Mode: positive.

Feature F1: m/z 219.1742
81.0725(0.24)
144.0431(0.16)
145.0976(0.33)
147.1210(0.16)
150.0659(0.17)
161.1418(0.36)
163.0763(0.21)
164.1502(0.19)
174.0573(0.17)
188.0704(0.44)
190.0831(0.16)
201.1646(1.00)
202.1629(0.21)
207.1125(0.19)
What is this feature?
Neutral losses: H2O to 201.1646. RT 350 s.

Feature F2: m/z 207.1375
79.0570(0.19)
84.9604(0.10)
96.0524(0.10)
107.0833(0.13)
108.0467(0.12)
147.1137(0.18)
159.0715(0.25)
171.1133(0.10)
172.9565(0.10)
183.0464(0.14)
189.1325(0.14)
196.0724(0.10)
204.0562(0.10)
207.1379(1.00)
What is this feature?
The ion is C13H19O2+. This scan alone may not settle the call. Some main peaks are unassigned, so the spectrum may be mixed. RT 305 s.

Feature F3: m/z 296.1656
123.1149(0.03) (C9H15+)
131.0493(0.30) (C9H7O+)
132.0537(0.05)
135.0801(0.33) (C9H11O+)
136.0891(0.07)
166.1235(0.10) (C10H16NO+)
175.0920(0.03)
205.9428(0.03)
252.0370(0.03)
271.0621(0.04)
286.0962(0.03)
287.0477(0.03)
294.2184(0.03)
296.1640(1.00) (C19H22NO2+ (precursor))
Annotation?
Tentative composition C19H22NO2+. Confidence 0.58. RT 345 s.
Possible structures for C19H21NO2 [M+H]+ (probability): Herclavine, COc1ccc(CCN(C)C(=O)C=Cc2ccccc2)cc1 (48%); none of these (52%)

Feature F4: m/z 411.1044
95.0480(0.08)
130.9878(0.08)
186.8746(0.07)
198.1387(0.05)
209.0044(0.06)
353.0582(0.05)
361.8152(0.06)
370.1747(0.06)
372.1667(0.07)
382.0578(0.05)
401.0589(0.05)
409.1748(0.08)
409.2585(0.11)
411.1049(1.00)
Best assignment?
Tentative composition C20H20NaO8+. RT 362 s.

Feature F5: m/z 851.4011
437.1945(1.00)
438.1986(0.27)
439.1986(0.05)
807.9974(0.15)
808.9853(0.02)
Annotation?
Tentative composition C48H60NaO12+. Confidence 0.79. RT 371 s.

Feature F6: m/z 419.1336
300.0649(0.07)
317.0371(0.03)
328.0580(0.06)
330.0630(0.03)
331.0503(0.04)
346.0677(0.08)
361.0894(0.09) (C18H17O8+ loss of C3H6O)
362.0873(0.05)
371.0740(0.03) (C19H15O8+ loss of C2H8O)
388.1017(0.03)
389.0844(0.37) (C19H17O9+ loss of C2H6)
391.0943(0.04)
404.1200(0.04)
419.1357(1.00) (C21H23O9+ (precursor))
Identity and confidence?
Ion C21H23O9+, likely [M+H]+ of C21H22O9; structure open. Class: Flavonoids. Confidence 0.96. RT 342 s.
Possible structures for C21H22O9 [M+H]+ (probability): Natsudaidain, COc1ccc(-c2oc3c(OC)c(OC)c(OC)c(OC)c3c(=O)c2O)cc1OC (30%); 6-Hydroxy-3,3',4',5,7,8-hexamethoxyflavone, COc1ccc(-c2oc3c(OC)c(OC)c(O)c(OC)c3c(=O)c2OC)cc1OC (4%); 7-Hydroxy-3,3',4',5,6,8-hexamethoxyflavone, COc1ccc(-c2oc3c(OC)c(O)c(OC)c(OC)c3c(=O)c2OC)cc1OC (3%); none of these (63%)

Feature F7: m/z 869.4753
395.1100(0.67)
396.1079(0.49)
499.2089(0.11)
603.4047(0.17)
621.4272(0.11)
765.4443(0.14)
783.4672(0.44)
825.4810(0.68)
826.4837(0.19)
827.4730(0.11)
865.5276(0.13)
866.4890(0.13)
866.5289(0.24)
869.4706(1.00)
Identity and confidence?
Neutral losses: CO2 to 825.4810, C3H2O3 to 783.4672. RT 293 s.

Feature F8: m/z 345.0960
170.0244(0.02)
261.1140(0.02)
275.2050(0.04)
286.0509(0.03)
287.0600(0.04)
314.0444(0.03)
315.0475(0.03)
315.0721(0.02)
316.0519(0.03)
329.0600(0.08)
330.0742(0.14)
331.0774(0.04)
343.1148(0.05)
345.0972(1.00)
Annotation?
Ion C18H17O7+, likely [M+H]+ of C18H16O7; structure open. RT 306 s.

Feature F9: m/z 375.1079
151.0353(0.04)
197.0090(0.10) (C8H5O6+)
299.0536(0.03) (C16H11O6+ loss of C3H8O2)
302.0409(0.04)
317.0644(0.04) (C16H13O7+ loss of C3H6O)
327.0474(0.20) (C17H11O7+ loss of C2H8O)
330.0400(0.06)
342.0683(0.04)
343.0762(0.03)
345.0622(0.56) (C17H13O8+ loss of C2H6)
346.0657(0.04)
360.0796(0.16)
373.2564(0.26)
375.1061(1.00) (C19H19O8+ (precursor))
Annotation?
Ion C19H19O8+, likely [M+H]+ of C19H18O8; structure open. Class: Flavonoids. Confidence 0.97. RT 318 s.
Possible structures for C19H18O8 [M+H]+ (probability): COc1ccc(O)cc1-c1cc(=O)c2c(O)c(OC)c(OC)c(OC)c2o1 (11%); Gardenin D, COc1ccc(-c2cc(=O)c3c(O)c(OC)c(OC)c(OC)c3o2)cc1O (9%); 8-Methoxycirsilineol, COc1cc(-c2cc(=O)c3c(O)c(OC)c(OC)c(OC)c3o2)ccc1O (6%); none of these (74%)

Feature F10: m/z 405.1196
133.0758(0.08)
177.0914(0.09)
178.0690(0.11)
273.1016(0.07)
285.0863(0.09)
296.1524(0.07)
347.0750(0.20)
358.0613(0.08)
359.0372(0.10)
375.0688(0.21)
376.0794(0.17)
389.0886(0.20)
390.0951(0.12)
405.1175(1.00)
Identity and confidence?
The ion is C20H21O9+. This scan alone may not settle the call. RT 360 s.

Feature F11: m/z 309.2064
113.0593(0.18) (C6H9O2+)
163.1085(0.10)
181.1203(0.11) (C11H17O2+)
205.1624(0.11)
217.1556(0.25)
240.9459(0.11)
252.1127(0.11)
273.1772(0.17)
276.1273(0.12)
291.1946(1.00) (C18H27O3+ loss of H2O)
292.2010(0.24)
302.2399(0.12)
307.1486(0.15)
307.1933(0.10)
Annotation?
Tentative composition C18H29O4+. Confidence 0.88. RT 327 s.

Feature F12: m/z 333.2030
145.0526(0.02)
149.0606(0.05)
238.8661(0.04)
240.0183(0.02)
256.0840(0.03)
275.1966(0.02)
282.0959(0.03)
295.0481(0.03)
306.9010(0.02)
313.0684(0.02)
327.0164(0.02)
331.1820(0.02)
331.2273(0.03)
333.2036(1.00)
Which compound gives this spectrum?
Tentative composition C20H29O4+. This scan alone may not settle the call. RT 359 s.

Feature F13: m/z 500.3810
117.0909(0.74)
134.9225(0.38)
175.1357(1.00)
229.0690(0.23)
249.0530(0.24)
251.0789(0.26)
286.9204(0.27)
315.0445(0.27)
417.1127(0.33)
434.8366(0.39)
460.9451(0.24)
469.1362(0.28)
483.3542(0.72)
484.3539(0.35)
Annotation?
The ion is C24H54NO9+. This scan alone may not settle the call. RT 290 s.

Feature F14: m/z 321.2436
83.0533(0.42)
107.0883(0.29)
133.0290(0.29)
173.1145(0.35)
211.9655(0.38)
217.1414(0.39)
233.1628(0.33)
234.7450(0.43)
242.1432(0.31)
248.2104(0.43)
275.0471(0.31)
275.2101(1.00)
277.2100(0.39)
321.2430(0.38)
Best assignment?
Tentative composition C20H33O3+. This scan alone may not settle the call. Some main peaks are unassigned, so the spectrum may be mixed. RT 340 s.

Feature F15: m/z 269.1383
107.0833(0.32)
125.0969(0.13) (C8H13O+)
135.0788(0.63) (C9H11O+)
163.0754(0.73) (C10H11O2+)
181.1209(1.00) (C11H17O2+ loss of C3H4O3)
191.1064(0.14) (C12H15O2+ loss of C2H6O3)
209.1141(0.26)
218.0338(0.25)
219.0410(0.14)
227.0332(0.14)
229.2184(0.12)
237.0739(0.14)
241.1430(0.34) (C13H21O4+ loss of CO)
269.1416(0.17)
What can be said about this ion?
Ion C14H21O5+, likely [M+H]+ of C14H20O5; structure open. This scan alone may not settle the call. Confidence 0.73. RT 342 s.

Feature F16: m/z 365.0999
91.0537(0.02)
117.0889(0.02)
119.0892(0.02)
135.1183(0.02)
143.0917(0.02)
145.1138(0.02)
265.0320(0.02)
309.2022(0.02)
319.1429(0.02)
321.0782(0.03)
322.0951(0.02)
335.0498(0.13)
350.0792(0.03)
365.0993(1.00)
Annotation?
Tentative composition C19H18NaO6+. RT 319 s.

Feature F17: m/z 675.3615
135.1155(0.16) (C10H15+)
163.0591(0.11) (C6H11O5+)
174.1387(0.10)
230.9379(0.11)
242.2006(0.20)
259.2052(0.28) (C18H27O+)
261.2204(0.11) (C18H29O+)
351.2529(1.00) (C21H35O4+)
352.2807(0.14)
392.0323(0.13)
419.2236(0.10) (C20H35O9+)
441.2557(0.10)
477.3425(0.13) (C25H49O8+)
524.3425(0.13)
What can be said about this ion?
Tentative composition C33H55O14+. This scan alone may not settle the call. Confidence 0.75. RT 301 s.

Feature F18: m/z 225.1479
79.0571(0.18)
81.0717(0.11)
93.0720(0.21)
95.0866(0.21) (C7H11+)
113.9677(0.11)
147.1167(0.23) (C11H15+ loss of C2H6O3)
152.9531(0.12)
171.1063(0.18)
172.1176(0.14)
189.1309(0.12)
201.9710(0.10)
207.1361(1.00) (C13H19O2+ loss of H2O)
208.1373(0.12)
213.1161(0.10)
Best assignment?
Ion C13H21O3+, likely [M+H]+ of C13H20O3; structure open. Confidence 0.79. RT 303 s.

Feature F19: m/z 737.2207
135.1113(0.06)
203.1356(0.10)
261.0528(0.07)
365.1028(0.38)
365.1777(0.06)
366.1052(0.17)
379.0783(0.08)
380.0823(0.07)
395.1103(1.00)
396.1056(0.08)
397.1120(0.07)
413.1111(0.10) (C11H25O16+)
631.6401(0.07)
633.2338(0.07)
What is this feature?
Tentative composition C32H42NaO18+. This scan alone may not settle the call. Confidence 0.81. RT 295 s.

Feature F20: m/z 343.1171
153.0171(0.03) (C7H5O4+)
181.0145(0.05)
284.0683(0.12)
285.0735(0.16) (C16H13O5+ loss of C3H6O)
286.0781(0.03)
299.0926(0.03) (C17H15O5+ loss of C2H4O)
312.0647(0.11)
313.0699(0.72) (C17H13O6+ loss of C2H6)
314.0721(0.07)
315.0538(0.03)
328.0945(0.10)
329.0987(0.03)
330.0746(0.23)
343.1170(1.00) (C19H19O6+ (precursor))
What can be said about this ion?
[M+H]+ of C19H18O6; probably 6-Demethoxytangeretin, COc1ccc(-c2cc(=O)c3c(OC)cc(OC)c(OC)c3o2)cc1 or a near isomer. Class: Flavonoids. Confidence 0.86. RT 293 s.
Possible structures for C19H18O6 [M+H]+ (probability): 6-Demethoxytangeretin, COc1ccc(-c2cc(=O)c3c(OC)cc(OC)c(OC)c3o2)cc1 (23%); Scutellarein tetramethyl ether, COc1ccc(-c2cc(=O)c3c(OC)c(OC)c(OC)cc3o2)cc1 (11%); COc1ccc(-c2coc3c(OC)c(OC)cc(OC)c3c2=O)cc1 (4%); none of these (62%)

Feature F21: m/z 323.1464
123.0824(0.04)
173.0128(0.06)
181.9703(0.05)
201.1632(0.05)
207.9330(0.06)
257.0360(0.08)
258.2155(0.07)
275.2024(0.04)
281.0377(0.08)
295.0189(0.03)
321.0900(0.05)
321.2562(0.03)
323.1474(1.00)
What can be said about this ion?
The ion is C15H24NaO6+. Another ion of the same compound would help confirm this. RT 345 s.

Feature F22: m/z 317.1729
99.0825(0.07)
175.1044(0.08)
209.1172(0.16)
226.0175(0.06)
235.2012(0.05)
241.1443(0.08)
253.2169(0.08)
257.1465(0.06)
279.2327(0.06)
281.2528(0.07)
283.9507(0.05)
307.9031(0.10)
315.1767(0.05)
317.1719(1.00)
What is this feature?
Tentative composition C17H26NaO4+. This scan alone may not settle the call. RT 379 s.

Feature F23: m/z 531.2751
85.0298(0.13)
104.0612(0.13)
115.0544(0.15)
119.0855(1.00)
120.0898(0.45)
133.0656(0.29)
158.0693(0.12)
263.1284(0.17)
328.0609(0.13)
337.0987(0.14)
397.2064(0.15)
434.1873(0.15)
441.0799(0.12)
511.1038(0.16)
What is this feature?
No confident match or formula. RT 369 s.

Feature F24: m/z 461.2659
81.0735(0.13)
119.0821(0.11)
127.0144(0.23) (C2H8O4P+)
140.1138(0.22)
149.0911(0.15)
173.1294(0.12)
201.0557(0.22) (C12H9O3+)
201.0867(0.13) (C6H18O5P+)
261.2224(0.29) (C18H29O+)
324.6579(0.15)
335.2548(1.00) (C21H35O3+)
336.2646(0.50)
346.0887(0.14)
416.4945(0.16)
Which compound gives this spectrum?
Tentative composition C23H42O7P+. Class: Glycerophospholipids. Confidence 0.58. RT 358 s.
Possible structures for C23H41O7P [M+H]+ (probability): CCC=CCC=CCC=CCCCCCCCC(=O)OCC(O)COP(=O)(O)OCC (30%); CCCCCC=CCC=CCC=CCCCCC(=O)OCC(O)COP(=O)(O)OCC (15%); none of these (55%)

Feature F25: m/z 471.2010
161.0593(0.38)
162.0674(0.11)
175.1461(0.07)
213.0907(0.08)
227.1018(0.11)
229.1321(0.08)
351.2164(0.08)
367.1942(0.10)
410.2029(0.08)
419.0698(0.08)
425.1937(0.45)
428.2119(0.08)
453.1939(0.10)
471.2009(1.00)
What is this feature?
Tentatively Limonin, CC1(C)OC2CC(=O)OCC23C1CC(=O)C1(C)C3CCC2(C)C(c3ccoc3)OC(=O)C3OC321 (C26H30O8, [M+H]+). RT 293 s.

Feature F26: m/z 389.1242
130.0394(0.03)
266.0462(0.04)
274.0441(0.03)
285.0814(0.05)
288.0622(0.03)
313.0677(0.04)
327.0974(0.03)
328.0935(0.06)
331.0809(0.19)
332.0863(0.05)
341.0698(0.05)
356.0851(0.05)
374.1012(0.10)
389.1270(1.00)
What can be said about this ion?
Not annotated. RT 323 s.

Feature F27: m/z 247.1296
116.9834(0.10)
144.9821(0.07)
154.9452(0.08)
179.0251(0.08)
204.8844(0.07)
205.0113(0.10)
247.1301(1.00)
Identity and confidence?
The ion is C13H20NaO3+. Another ion of the same compound would help confirm this. RT 303 s.

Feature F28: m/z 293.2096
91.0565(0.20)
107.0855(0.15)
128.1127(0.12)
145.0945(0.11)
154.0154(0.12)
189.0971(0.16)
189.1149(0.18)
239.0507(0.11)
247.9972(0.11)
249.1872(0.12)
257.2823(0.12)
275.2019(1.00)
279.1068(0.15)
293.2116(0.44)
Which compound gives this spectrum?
Tentative composition C18H29O3+. Some main peaks are unassigned, so the spectrum may be mixed. RT 352 s.

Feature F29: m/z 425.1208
233.0163(0.01)
366.0796(0.01)
380.0582(0.01)
395.0732(0.52) (C19H16NaO8+ loss of C2H6)
396.0872(0.04)
397.0748(0.02)
401.9936(0.01)
410.1023(0.04)
425.1205(1.00) (C21H22NaO8+ (precursor))
Best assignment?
Ion C21H22NaO8+, likely [M+Na]+ of C21H22O8; structure open. Class: Flavonoids. This scan alone may not settle the call. Confidence 0.80. RT 316 s.

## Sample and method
Organism: Citrus sinensis
MS platform: maXis 4G
Material: leaf
Extract: ethanol (100%)
Study: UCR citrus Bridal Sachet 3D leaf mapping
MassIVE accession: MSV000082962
